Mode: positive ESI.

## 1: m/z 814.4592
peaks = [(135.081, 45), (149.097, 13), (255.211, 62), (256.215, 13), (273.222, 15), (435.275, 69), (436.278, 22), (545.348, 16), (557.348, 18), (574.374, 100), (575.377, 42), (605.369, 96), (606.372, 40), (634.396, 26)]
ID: Mass differences fit C6H12O6 to 634.396. No confident formula. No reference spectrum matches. Observed at 227 s.

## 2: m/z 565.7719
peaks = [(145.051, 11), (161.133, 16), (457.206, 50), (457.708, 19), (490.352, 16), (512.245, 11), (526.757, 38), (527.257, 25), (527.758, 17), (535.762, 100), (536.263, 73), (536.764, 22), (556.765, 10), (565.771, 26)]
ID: Mass differences fit CH2O to 535.762. By mass alone: 161.133 C12H17+. No confident formula. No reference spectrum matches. Observed at 253 s.

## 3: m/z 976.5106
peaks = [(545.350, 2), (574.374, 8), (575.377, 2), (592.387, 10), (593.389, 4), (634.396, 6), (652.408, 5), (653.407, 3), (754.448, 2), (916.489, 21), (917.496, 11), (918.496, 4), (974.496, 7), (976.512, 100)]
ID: Mass differences fit C2H4O2 to 916.489, C12H20O10 to 652.408. No confident formula. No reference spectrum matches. Observed at 236 s.

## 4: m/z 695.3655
peaks = [(163.040, 7, "C9H7O3+"), (222.112, 32), (223.118, 7), (293.185, 15), (315.140, 7), (359.132, 87), (360.133, 13), (531.321, 9), (631.087, 5), (633.150, 5), (649.109, 5), (695.364, 100, "C37H51N4O9+ (precursor)")]
ID: Likely formula C37H50N4O9 ([M+H]+, ion C37H51N4O9+). This scan alone may not settle the call. Estimated probability 0.90. Observed at 225 s.
Chance of each structure for C37H50N4O9 [M+H]+: NCCCN(CCCCN(CCCNC(=O)CCc1ccc(O)c(O)c1)C(=O)CCc1ccc(O)c(O)c1)C(=O)CCc1ccc(O)c(O)c1 0.16; O=C(CCc1ccc(O)c(O)c1)NCCCNCCCCN(CCCNC(=O)CCc1ccc(O)c(O)c1)C(=O)CCc1ccc(O)c(O)c1 (in silico) 0.15; not listed 0.69

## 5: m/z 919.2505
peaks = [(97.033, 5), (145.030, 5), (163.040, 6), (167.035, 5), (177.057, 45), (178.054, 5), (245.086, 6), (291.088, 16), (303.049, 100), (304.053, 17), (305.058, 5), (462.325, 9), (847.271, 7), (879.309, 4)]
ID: Ion formula C42H47O23+; adduct and structure open. Observed at 250 s.

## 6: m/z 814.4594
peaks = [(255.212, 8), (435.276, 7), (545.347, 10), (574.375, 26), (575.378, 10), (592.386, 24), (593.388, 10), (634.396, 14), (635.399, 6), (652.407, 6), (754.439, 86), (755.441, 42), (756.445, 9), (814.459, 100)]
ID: Mass differences fit C2H4O2 to 754.439, C6H12O6 to 634.396. No confident formula. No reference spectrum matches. Observed at 242 s.

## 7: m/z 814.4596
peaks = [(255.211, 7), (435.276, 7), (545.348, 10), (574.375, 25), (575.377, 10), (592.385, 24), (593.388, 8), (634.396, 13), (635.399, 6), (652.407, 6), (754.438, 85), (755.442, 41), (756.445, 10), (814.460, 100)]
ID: Mass differences fit C2H4O2 to 754.438, C6H12O6 to 634.396. No confident formula. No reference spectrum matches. Observed at 240 s.

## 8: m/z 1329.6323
peaks = [(133.051, 9, "C5H9O4+"), (145.050, 12, "C6H9O4+"), (163.061, 20, "C6H11O5+"), (259.080, 7), (295.102, 21, "C11H19O9+"), (325.115, 10, "C12H21O10+"), (397.312, 8, "C27H41O2+"), (399.326, 17, "C27H43O2+"), (415.322, 23, "C27H43O3+"), (416.322, 7), (417.337, 100, "C27H45O3+"), (418.340, 26), (579.389, 32), (580.394, 14)]
ID: Tentative composition C61H101O31+. Estimated probability 0.53. Observed at 268 s.

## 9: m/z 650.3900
peaks = [(147.118, 5, "C11H15+"), (154.087, 26, "C8H12NO2+"), (161.133, 7, "C12H17+"), (255.212, 44, "C19H27+"), (256.214, 5), (273.225, 10, "C19H29O+"), (435.277, 18, "C25H39O6+"), (436.270, 5, "C24H38NO6+"), (590.372, 11, "C33H52NO8+"), (608.382, 37, "C33H54NO9+"), (609.385, 20), (632.378, 7, "C35H54NO9+"), (633.381, 6), (650.391, 100, "C35H56NO10+ (precursor)")]
ID: Tentative composition C35H56NO10+. Estimated probability 0.74. Observed at 271 s.

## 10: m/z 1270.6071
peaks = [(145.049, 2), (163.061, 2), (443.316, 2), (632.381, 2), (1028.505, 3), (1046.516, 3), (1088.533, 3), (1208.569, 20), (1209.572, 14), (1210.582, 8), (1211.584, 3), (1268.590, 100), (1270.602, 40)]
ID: Likely formula C58H93NO29 ([M+H]+, ion C58H94NO29+). What was isolated is the M+2 isotope of that ion. Estimated probability 0.77. Observed at 238 s.

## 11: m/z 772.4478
peaks = [(161.133, 5, "C12H17+"), (255.212, 24, "C19H27+"), (256.215, 6), (435.275, 20, "C25H39O6+"), (436.277, 11), (592.384, 94), (593.391, 40), (594.395, 11), (610.395, 12), (611.398, 5), (754.436, 59, "C39H64NO13+"), (755.442, 34), (756.436, 8), (772.448, 100, "C39H66NO14+ (precursor)")]
ID: Likely formula C39H65NO14 ([M+H]+, ion C39H66NO14+). Estimated probability 0.84. Observed at 219 s.

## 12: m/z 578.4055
peaks = [(126.130, 2), (145.102, 2, "C11H13+"), (147.045, 2, "C9H7O2+"), (147.123, 2), (161.134, 6, "C12H17+"), (255.213, 13, "C19H27+"), (256.215, 4), (273.222, 3, "C19H29O+"), (435.278, 3, "C25H39O6+"), (436.285, 2), (560.395, 8, "C33H54NO6+"), (561.393, 5), (578.404, 100, "C33H56NO7+ (precursor)")]
ID: [M+H]+ of C33H55NO7; probably CC1CCC2(NC1)OC1CC3C4CCC5CC(OC6OC(CO)C(O)C(O)C6O)CCC5(C)C4CCC3(C)C1C2C or a near isomer. Likely class: Steroids and steroid derivatives. Estimated probability 0.71. Observed at 273 s.
Chance of each structure for C33H55NO7 [M+H]+: CC1CCC2(NC1)OC1CC3C4CCC5CC(OC6OC(CO)C(O)C(O)C6O)CCC5(C)C4CCC3(C)C1C2C 0.71; not listed 0.29

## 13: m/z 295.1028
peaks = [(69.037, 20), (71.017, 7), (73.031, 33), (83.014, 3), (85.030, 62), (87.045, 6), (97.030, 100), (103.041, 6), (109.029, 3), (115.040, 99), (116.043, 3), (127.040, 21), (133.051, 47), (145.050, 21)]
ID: Ion formula C11H19O9+; adduct and structure open. Much of the strong signal is not assigned to this ion. Observed at 240 s.

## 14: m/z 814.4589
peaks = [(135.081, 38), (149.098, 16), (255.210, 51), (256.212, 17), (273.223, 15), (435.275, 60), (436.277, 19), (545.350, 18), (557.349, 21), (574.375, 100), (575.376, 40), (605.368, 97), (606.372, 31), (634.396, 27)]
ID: Mass differences fit C6H12O6 to 634.396. By mass alone: 149.098 C10H13O+. No confident formula. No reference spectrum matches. Observed at 230 s.

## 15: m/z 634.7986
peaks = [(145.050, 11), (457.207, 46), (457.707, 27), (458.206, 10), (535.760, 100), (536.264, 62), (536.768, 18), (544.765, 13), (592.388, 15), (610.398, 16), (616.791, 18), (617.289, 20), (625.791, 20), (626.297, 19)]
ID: Mass differences fit H2O to 616.791. No confident formula. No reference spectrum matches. Observed at 231 s.

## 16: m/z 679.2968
peaks = [(166.087, 40, "C9H12NO2+"), (204.066, 23, "C11H10NO3+"), (299.141, 16, "C17H19N2O3+"), (325.117, 51), (337.120, 100, "C19H17N2O4+"), (338.124, 31), (450.201, 18), (464.218, 35), (465.218, 19), (490.195, 66), (491.204, 38, "C24H31N2O9+"), (522.222, 38), (523.226, 17), (576.387, 18)]
ID: Tentatively Hv-NCC-1, COC(=O)C1C(=O)c2c([nH]c(Cc3[nH]c(C=O)c(C)c3CCO)c2C)C1c1[nH]c(CC2NC(=O)C(C(O)CO)=C2C)c(C)c1CCC(=O)O (C35H42N4O10, [M+H]+). Estimated probability 0.66. Observed at 263 s.
Chance of each structure for C35H42N4O10 [M+H]+: Hv-NCC-1, COC(=O)C1C(=O)c2c([nH]c(Cc3[nH]c(C=O)c(C)c3CCO)c2C)C1c1[nH]c(CC2NC(=O)C(C(O)CO)=C2C)c(C)c1CCC(=O)O 0.66; not listed 0.34

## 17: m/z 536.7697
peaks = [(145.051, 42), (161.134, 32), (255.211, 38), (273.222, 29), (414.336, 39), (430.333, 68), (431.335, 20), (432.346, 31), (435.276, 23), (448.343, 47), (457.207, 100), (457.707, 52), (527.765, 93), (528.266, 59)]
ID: By mass alone: 161.134 C12H17+. No confident formula. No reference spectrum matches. Observed at 245 s.

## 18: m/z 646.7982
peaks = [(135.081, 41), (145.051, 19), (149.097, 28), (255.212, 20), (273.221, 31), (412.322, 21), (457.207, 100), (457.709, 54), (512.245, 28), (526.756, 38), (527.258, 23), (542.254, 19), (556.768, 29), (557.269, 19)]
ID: No confident formula. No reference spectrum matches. Observed at 228 s.

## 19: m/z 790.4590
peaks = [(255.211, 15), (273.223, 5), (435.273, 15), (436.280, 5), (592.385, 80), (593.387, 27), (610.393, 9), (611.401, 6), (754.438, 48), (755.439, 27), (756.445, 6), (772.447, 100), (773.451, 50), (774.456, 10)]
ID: Mass differences fit H2O to 772.447, 2 H2O to 754.438. No confident formula. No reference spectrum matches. Observed at 230 s.

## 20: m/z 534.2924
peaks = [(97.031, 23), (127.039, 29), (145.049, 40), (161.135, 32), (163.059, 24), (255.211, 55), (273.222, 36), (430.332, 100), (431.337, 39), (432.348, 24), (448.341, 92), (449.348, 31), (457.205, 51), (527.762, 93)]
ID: By mass alone: 161.135 C12H17+. No confident formula. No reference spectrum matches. Observed at 246 s.

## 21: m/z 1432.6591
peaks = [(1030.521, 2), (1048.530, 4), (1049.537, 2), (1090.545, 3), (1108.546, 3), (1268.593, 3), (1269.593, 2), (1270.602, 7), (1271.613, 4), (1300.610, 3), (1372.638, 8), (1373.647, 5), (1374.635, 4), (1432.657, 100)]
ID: Mass differences fit C2H4O2 to 1372.638. No confident formula. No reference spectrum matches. Observed at 239 s.

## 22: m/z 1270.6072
peaks = [(163.061, 1, "C6H11O5+"), (652.406, 2), (1030.523, 5, "C50H80NO21+"), (1031.526, 3), (1048.533, 4, "C50H82NO22+"), (1049.535, 2), (1090.543, 5, "C52H84NO23+"), (1091.547, 3), (1108.554, 2, "C52H86NO24+"), (1210.587, 27, "C56H92NO27+"), (1211.590, 15), (1212.593, 6), (1213.596, 2), (1270.608, 100, "C58H96NO29+ (precursor)")]
ID: Likely formula C58H95NO29 ([M+H]+, ion C58H96NO29+). Estimated probability 0.89. Observed at 242 s.
Chance of each structure for C58H95NO29 [M+H]+: Esculeoside A, CC(=O)OC1CC(COC2OC(CO)C(O)C(O)C2O)CNC12OC1CC3C4CCC5CC(OC6OC(CO)C(OC7OC(CO)C(O)C(OC8OCC(O)C(O)C8O)C7OC7OC(CO)C(O)C(O)C7O)C(O)C6O)CCC5(C)C4CCC3(C)C1C2C 0.47; CC(=O)OC1C(OC2OC(CO)C(O)C(O)C2O)C(C)CNC12OC1CC3C4CCC5CC(OC6OC(CO)C(OC7OC(CO)C(O)C(OC8OCC(O)C(O)C8O)C7OC7OC(CO)C(O)C(O)C7O)C(O)C6O)CCC5(C)C4CCC3(C)C1C2C 0.09; CC(=O)OC1CC(COC2OC(CO)C(O)C(O)C2O)CNC12OC1CC3C4CCC5CC(OC6OC(CO)C(OC7OC(CO)C(OC8OCC(O)C(O)C8O)C(O)C7OC7OC(CO)C(O)C(O)C7O)C(O)C6O)CCC5(C)C4CCC3(C)C1C2C 0.09; CC(=O)OC1CC(COC2OC(CO)C(O)C(O)C2O)CNC12OC1CC3C4CCC5CC(OC6OC(CO)C(OC7OC(CO)C(O)C(O)C7OC7OC(CO)C(O)C(OC8OCC(O)C(O)C8O)C7O)C(O)C6O)CCC5(C)C4CCC3(C)C1C2C 0.06; not listed 0.29

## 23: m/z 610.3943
peaks = [(163.041, 8, "C9H7O3+"), (181.067, 9, "C13H9O+"), (255.211, 31, "C19H27+"), (273.221, 15, "C19H29O+"), (303.050, 16, "C15H11O7+"), (430.332, 20, "C27H44NO3+"), (435.276, 8, "C25H39O6+"), (576.391, 39), (577.392, 17), (592.384, 100, "C33H54NO8+"), (593.385, 35), (594.396, 30), (608.381, 9), (610.394, 36, "C33H56NO9+ (precursor)")]
ID: Likely formula C33H55NO9 ([M+H]+, ion C33H56NO9+). Estimated probability 0.88. Observed at 249 s.
Chance of each structure for C33H55NO9 [M+H]+: CC1C2C(CC3C4CCC5CC(OC6OC(CO)C(O)C(O)C6O)CCC5(C)C4CCC32C)OC12NCC(CO)CC2O (in silico) 0.18; not listed 0.82

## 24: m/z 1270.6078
peaks = [(145.050, 1, "C6H9O4+"), (652.406, 1), (1030.522, 5, "C50H80NO21+"), (1031.526, 3, "C47H83O24+"), (1048.532, 4, "C50H82NO22+"), (1049.537, 2, "C47H85O25+"), (1090.544, 5, "C52H84NO23+"), (1091.547, 3), (1108.554, 2, "C52H86NO24+"), (1210.587, 27, "C56H92NO27+"), (1211.590, 16), (1212.593, 7), (1213.596, 2), (1270.608, 100, "C58H96NO29+ (precursor)")]
ID: Likely formula C58H95NO29 ([M+H]+, ion C58H96NO29+). Estimated probability 0.89. Observed at 240 s.
Chance of each structure for C58H95NO29 [M+H]+: Esculeoside A, CC(=O)OC1CC(COC2OC(CO)C(O)C(O)C2O)CNC12OC1CC3C4CCC5CC(OC6OC(CO)C(OC7OC(CO)C(O)C(OC8OCC(O)C(O)C8O)C7OC7OC(CO)C(O)C(O)C7O)C(O)C6O)CCC5(C)C4CCC3(C)C1C2C 0.47; CC(=O)OC1C(OC2OC(CO)C(O)C(O)C2O)C(C)CNC12OC1CC3C4CCC5CC(OC6OC(CO)C(OC7OC(CO)C(O)C(OC8OCC(O)C(O)C8O)C7OC7OC(CO)C(O)C(O)C7O)C(O)C6O)CCC5(C)C4CCC3(C)C1C2C 0.09; CC(=O)OC1CC(COC2OC(CO)C(O)C(O)C2O)CNC12OC1CC3C4CCC5CC(OC6OC(CO)C(OC7OC(CO)C(OC8OCC(O)C(O)C8O)C(O)C7OC7OC(CO)C(O)C(O)C7O)C(O)C6O)CCC5(C)C4CCC3(C)C1C2C 0.09; CC(=O)OC1CC(COC2OC(CO)C(O)C(O)C2O)CNC12OC1CC3C4CCC5CC(OC6OC(CO)C(OC7OC(CO)C(O)C(O)C7OC7OC(CO)C(O)C(OC8OCC(O)C(O)C8O)C7O)C(O)C6O)CCC5(C)C4CCC3(C)C1C2C 0.06; not listed 0.29

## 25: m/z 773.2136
peaks = [(85.031, 3), (303.050, 100, "C15H11O7+"), (304.054, 17), (465.102, 27, "C21H21O12+"), (466.104, 7), (467.111, 2)]
ID: [M+H]+ of C33H40O21; a weak lead is CC1OC(OCC2OC(Oc3cc(O)c4c(=O)c(OC5OC(CO)C(O)C(O)C5O)c(-c5ccc(O)c(O)c5)oc4c3)C(O)C(O)C2O)C(O)C(O)C1O or something close to it. Likely class: Flavonoids. Estimated probability 0.53. Observed at 188 s.

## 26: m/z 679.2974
peaks = [(166.085, 20), (204.064, 62), (325.117, 23), (337.119, 69), (355.128, 14), (357.144, 14), (369.144, 18), (373.141, 16, "C19H21N2O6+"), (464.220, 21, "C26H30N3O5+"), (490.198, 58, "C27H28N3O6+"), (491.203, 17), (522.222, 100), (523.227, 29), (647.274, 23, "C34H39N4O9+")]
ID: Tentatively Hv-NCC-1, COC(=O)C1C(=O)c2c([nH]c(Cc3[nH]c(C=O)c(C)c3CCO)c2C)C1c1[nH]c(CC2NC(=O)C(C(O)CO)=C2C)c(C)c1CCC(=O)O (C35H42N4O10, [M+H]+). Estimated probability 0.66. Observed at 257 s.
Chance of each structure for C35H42N4O10 [M+H]+: Hv-NCC-1, COC(=O)C1C(=O)c2c([nH]c(Cc3[nH]c(C=O)c(C)c3CCO)c2C)C1c1[nH]c(CC2NC(=O)C(C(O)CO)=C2C)c(C)c1CCC(=O)O 0.66; not listed 0.34

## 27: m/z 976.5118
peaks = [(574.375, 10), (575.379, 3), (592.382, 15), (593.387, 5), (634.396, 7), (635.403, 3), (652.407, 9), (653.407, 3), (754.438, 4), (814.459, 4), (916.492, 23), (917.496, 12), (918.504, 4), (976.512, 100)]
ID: Mass differences fit C2H4O2 to 916.492, C6H10O5 to 814.459, C12H20O10 to 652.407. No confident formula. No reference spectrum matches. Observed at 239 s.

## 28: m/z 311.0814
peaks = [(92.051, 10, "C6H6N+"), (108.046, 36, "C6H6NO+"), (141.054, 4), (154.062, 11, "C6H8N3O2+"), (155.069, 7), (156.012, 32, "C6H6NO2S+"), (156.078, 100, "C6H10N3O2+"), (157.049, 4), (157.080, 5), (173.059, 9), (218.023, 6, "C6H8N3O4S+"), (230.081, 5), (245.103, 10, "C12H13N4O2+"), (311.082, 13, "C12H15N4O4S+ (precursor)")]
ID: [M+H]+ of C12H14N4O4S, probably Sulfadimethoxine, COc1cc(NS(=O)(=O)c2ccc(N)cc2)nc(OC)n1. Estimated probability 0.79. Observed at 261 s.
Chance of each structure for C12H14N4O4S [M+H]+: Sulfadimethoxine, COc1cc(NS(=O)(=O)c2ccc(N)cc2)nc(OC)n1 0.79; sulphamoprine, COc1cc(OC)nc(NS(=O)(=O)c2ccc(N)cc2)n1 0.09; Sulfadoxine, COc1ncnc(NS(=O)(=O)c2ccc(N)cc2)c1OC 0.05; not listed 0.07

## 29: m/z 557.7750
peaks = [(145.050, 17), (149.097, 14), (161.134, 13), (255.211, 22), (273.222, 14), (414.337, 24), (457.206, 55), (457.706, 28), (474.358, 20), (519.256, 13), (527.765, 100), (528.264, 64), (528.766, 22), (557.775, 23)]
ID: Mass differences fit CH2O to 527.765. By mass alone: 161.134 C12H17+. No confident formula. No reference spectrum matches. Observed at 258 s.

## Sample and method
Source given for the study: food metagenome
Acquired on: maXis
Preparation in this study: Ethanol extraction of food and beverage samples; C18 reversed-phase UHPLC; Bruker maXis Impact Q-TOF; positive polarity LC-MS/MS with ramped collision energies.
Sample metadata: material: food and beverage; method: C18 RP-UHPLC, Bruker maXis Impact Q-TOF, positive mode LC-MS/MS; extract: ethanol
Dataset: Global Foodomics dataset 3500
